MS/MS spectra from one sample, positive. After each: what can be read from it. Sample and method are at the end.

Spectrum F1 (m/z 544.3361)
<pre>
184.074 = 100%
258.107 = 18%
147.119 = 16% C11H15+
104.107 = 16% C5H14NO+
395.484 = 14%
181.039 = 10%
219.025 = 10%
357.091 = 10%
228.016 = 10%
190.063 = 10% C7H13NO3P+
</pre>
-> Tentatively the lipid LPC 20:4 (C28H50NO7P, [M+H]+). RT = 366 s

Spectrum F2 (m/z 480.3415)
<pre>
104.107 = 100% C5H14NO+
184.074 = 53%
124.999 = 36% C2H6O4P+
105.110 = 31%
185.078 = 21%
480.336 = 18%
299.268 = 16%
121.064 = 15% C8H9O+
109.106 = 14%
242.043 = 14%
</pre>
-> Tentatively the lipid LPC O-16:1 (C24H50NO6P, [M+H]+). RT = 358 s

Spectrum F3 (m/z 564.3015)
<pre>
505.232 = 100% C25H39NaO7P+ (loss of C3H9N)
104.105 = 69% C5H14NO+
506.239 = 49%
329.190 = 24%
381.232 = 21%
281.063 = 21%
493.253 = 19%
373.164 = 18%
176.111 = 18%
164.111 = 17%
</pre>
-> Likely the lipid LPC 20:5 (C28H48NO7P, [M+Na]+). RT = 350 s

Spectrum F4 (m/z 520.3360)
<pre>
184.074 = 100%
104.109 = 64% C5H14NO+
520.338 = 36% C26H51NO7P+ (precursor)
258.106 = 20%
337.286 = 15%
291.083 = 13%
402.215 = 13%
95.083 = 12%
243.050 = 12%
240.059 = 12%
</pre>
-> Tentatively the lipid LPC 18:2 (C26H50NO7P, [M+H]+). RT = 364 s

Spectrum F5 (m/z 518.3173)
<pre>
459.249 = 100% C21H41NaO7P+ (loss of C3H9N)
104.106 = 48% C5H14NO+
460.253 = 35%
313.272 = 26% C19H37O3+
146.982 = 23% C2H5NaO4P+
184.068 = 11%
242.068 = 8%
164.995 = 8%
289.175 = 7%
223.189 = 7%
</pre>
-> Tentatively the lipid LPC 16:0 (C24H50NO7P, [M+Na]+). RT = 375 s

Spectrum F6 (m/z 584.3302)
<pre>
184.074 = 100%
104.105 = 20% C5H14NO+
566.323 = 14% C30H49NO7P+ (loss of H2O)
185.079 = 8%
567.322 = 7%
548.308 = 6% C30H47NO6P+ (loss of 2 H2O)
258.112 = 5%
124.999 = 5% C2H6O4P+
581.393 = 4%
159.109 = 3%
</pre>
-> C30H51NO8P+; most likely C30H50NO8P as [M+H]+. No structure assigned. Likely class: Glycerophospholipids. RT = 321 s

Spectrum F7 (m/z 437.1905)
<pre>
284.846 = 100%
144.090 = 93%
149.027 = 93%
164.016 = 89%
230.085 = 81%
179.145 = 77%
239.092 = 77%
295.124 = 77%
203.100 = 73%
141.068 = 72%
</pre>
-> Tentative composition C24H30NaO6+. This ion alone may not settle the call. RT = 341 s

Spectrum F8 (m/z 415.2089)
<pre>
119.087 = 100% C9H11+
135.081 = 33% C9H11O+
107.086 = 17% C8H11+
348.917 = 12%
91.055 = 12% C7H7+
312.850 = 12%
155.019 = 12%
105.069 = 11% C8H9+
328.897 = 11%
343.006 = 11%
</pre>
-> Tentative composition C24H31O6+. This scan alone may not settle the call. RT = 340 s

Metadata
Source: Acropora yongei
Mass spectrometer: maXis
Material: coral tissue extract
Extract: 70% methanol
Method: C18 UPLC, positive ESI, maXis Q-TOF
Title: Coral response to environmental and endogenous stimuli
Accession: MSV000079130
